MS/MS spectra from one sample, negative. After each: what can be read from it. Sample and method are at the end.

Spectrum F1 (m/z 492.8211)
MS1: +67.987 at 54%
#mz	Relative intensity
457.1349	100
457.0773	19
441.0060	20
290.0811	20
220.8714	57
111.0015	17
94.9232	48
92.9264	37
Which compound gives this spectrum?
Reads as inorganic or metal-containing ion. Retention time: 18.5 min. Collision energy 25.

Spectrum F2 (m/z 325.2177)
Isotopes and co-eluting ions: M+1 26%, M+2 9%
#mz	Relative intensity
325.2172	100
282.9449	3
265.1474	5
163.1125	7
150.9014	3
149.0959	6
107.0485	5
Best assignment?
C22H29O2-; most likely C22H30O2 as [M-H]-. No structure assigned. Retention time: 18.5 min. Collision energy 25.

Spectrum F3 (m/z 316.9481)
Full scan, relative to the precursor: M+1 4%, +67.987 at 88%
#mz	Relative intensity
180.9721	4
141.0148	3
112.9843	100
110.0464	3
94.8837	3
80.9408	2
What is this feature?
Reads as inorganic or metal-containing ion. Retention time: 18.5 min. Collision energy 25.

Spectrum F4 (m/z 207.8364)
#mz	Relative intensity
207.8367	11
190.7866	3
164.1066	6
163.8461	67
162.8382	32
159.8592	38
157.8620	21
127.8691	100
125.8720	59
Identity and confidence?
Reads as inorganic or metal-containing ion. Retention time: 18.5 min. Collision energy 25.

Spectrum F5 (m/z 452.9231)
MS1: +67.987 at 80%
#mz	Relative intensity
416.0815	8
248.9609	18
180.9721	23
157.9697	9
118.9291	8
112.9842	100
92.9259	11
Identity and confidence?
Reads as inorganic or metal-containing ion. Retention time: 18.5 min. Collision energy 25.

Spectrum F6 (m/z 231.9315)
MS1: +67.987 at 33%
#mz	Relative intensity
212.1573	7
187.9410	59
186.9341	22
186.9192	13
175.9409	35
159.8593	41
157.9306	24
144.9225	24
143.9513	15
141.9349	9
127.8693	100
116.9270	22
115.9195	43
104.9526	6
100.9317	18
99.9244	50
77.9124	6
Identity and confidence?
Reads as inorganic or metal-containing ion. Retention time: 18.5 min. Collision energy 25.

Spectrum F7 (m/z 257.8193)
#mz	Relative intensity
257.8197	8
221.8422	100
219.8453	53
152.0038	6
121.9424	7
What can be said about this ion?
Reads as inorganic or metal-containing ion. Retention time: 18.5 min. Collision energy 25.

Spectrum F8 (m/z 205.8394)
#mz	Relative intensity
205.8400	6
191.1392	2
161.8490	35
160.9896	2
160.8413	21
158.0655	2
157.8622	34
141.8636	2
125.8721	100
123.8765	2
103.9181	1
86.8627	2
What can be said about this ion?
Reads as inorganic or metal-containing ion. Retention time: 18.6 min. Collision energy 25.

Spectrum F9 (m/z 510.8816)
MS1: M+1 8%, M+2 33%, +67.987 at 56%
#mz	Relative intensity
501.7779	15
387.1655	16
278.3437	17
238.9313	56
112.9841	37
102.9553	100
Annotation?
Reads as inorganic or metal-containing ion. Retention time: 18.6 min. Collision energy 25.

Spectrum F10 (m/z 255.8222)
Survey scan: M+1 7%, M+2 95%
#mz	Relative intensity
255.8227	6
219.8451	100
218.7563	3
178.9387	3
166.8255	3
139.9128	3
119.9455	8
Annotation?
Reads as inorganic or metal-containing ion. Retention time: 18.6 min. Collision energy 25.

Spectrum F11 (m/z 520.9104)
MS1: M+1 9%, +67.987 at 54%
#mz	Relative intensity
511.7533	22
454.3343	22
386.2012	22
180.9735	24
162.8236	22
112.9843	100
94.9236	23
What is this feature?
Reads as inorganic or metal-containing ion. Retention time: 18.6 min. Collision energy 25.

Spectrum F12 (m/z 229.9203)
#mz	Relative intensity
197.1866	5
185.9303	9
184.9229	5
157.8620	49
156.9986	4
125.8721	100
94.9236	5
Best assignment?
Reads as inorganic or metal-containing ion. Retention time: 18.6 min. Collision energy 25.

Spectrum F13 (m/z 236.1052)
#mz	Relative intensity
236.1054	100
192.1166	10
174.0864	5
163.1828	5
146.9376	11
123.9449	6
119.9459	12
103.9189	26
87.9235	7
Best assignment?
Reads as inorganic or metal-containing ion. The spectrum may be mixed. Retention time: 18.6 min. Collision energy 25.

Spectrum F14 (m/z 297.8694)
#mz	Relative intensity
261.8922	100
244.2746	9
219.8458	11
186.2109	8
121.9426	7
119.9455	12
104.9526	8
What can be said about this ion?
Reads as inorganic or metal-containing ion. Retention time: 18.6 min. Collision energy 25.

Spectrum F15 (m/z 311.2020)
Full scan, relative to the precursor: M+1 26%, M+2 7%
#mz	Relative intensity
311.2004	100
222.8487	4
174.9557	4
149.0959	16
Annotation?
C21H27O2-; most likely C21H28O2 as [M-H]-. No structure assigned. Retention time: 18.6 min. Collision energy 25.

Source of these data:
Sample origin: Homo sapiens
Acquired on: Thermo Q Exactive Orbitrap
Run details: blank or medium control
Sample: method: negative ion mode; material: renal cancer cells; extract: methanol-chloroform lipid extraction; genotype: control shRNA (shNC); medium: DMEM with 10% fetal bovine serum; strain: RCC4
Title: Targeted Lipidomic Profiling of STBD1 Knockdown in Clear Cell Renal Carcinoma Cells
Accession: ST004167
